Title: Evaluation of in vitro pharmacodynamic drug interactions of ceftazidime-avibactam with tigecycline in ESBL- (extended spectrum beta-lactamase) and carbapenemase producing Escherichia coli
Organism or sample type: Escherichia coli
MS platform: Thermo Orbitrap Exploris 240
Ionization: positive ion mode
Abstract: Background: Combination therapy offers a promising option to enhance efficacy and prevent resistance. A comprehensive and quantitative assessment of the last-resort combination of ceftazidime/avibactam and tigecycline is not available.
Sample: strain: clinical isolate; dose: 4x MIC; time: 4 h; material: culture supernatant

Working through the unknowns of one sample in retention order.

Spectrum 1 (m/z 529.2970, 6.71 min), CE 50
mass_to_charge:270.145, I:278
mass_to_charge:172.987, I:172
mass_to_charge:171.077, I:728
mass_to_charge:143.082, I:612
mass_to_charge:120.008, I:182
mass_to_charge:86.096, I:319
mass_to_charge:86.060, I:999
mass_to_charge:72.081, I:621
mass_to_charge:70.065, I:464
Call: Tentative composition C23H41N6O8+. This scan alone may not settle the call. Estimated probability 0.88.
Peak formulas, by exact mass: 70.065 = C4H8N+; 72.081 = C4H10N+; 86.060 = C4H8NO+; 86.096 = C5H12N+; 143.082 = C6H11N2O2+; 171.077 = C7H11N2O3+; 270.145 = C12H20N3O4+

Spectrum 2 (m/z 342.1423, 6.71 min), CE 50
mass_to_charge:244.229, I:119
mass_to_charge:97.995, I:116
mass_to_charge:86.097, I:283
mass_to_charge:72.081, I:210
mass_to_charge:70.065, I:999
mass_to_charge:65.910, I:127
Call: Tentatively Thr-Ile-Ala, CCC(C)C(NC(=O)C(N)C(C)O)C(=O)NC(C)C(=O)O or a related isomer (C13H25N3O5, [M+K]+). This ion alone may not settle the call. Estimated probability 0.56.
Peak formulas, by exact mass: 70.065 = C4H8N+; 72.081 = C4H10N+; 86.097 = C5H12N+

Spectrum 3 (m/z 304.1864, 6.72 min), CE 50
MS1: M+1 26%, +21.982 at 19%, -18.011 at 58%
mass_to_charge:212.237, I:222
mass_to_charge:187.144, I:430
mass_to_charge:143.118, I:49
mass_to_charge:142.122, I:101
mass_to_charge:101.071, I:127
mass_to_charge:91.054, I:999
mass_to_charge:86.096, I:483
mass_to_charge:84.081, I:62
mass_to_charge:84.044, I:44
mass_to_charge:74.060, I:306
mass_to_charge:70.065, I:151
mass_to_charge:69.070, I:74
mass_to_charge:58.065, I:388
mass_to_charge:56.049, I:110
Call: Tentatively Thr-Ile-Ala, CCC(C)C(NC(=O)C(N)C(C)O)C(=O)NC(C)C(=O)O or a related isomer (C13H25N3O5, [M+H]+). Estimated probability 0.61.
Peak formulas, by exact mass: 56.049 = C3H6N+; 58.065 = C3H8N+; 69.070 = C5H9+; 70.065 = C4H8N+; 74.060 = C3H8NO+; 84.044 = C4H6NO+; 84.081 = C5H10N+; 86.096 = C5H12N+; 91.054 = C7H7+; 101.071 = C4H9N2O+; 142.122 = C8H16NO+ loss of C5H10N2O4; 143.118 = C7H15N2O+ loss of C6H11NO4; 187.144 = C9H19N2O2+ loss of C4H7NO3
Candidates for C13H25N3O5 [M+H]+, with the chance of each: 0.61 Thr-Ile-Ala, CCC(C)C(NC(=O)C(N)C(C)O)C(=O)NC(C)C(=O)O; 0.04 Thr-Leu-Ala, CC(C)CC(NC(=O)C(N)C(C)O)C(=O)NC(C)C(=O)O; 0.03 Thr-Ala-Ile, CCC(C)C(NC(=O)C(C)NC(=O)C(N)C(C)O)C(=O)O; 0.32 other
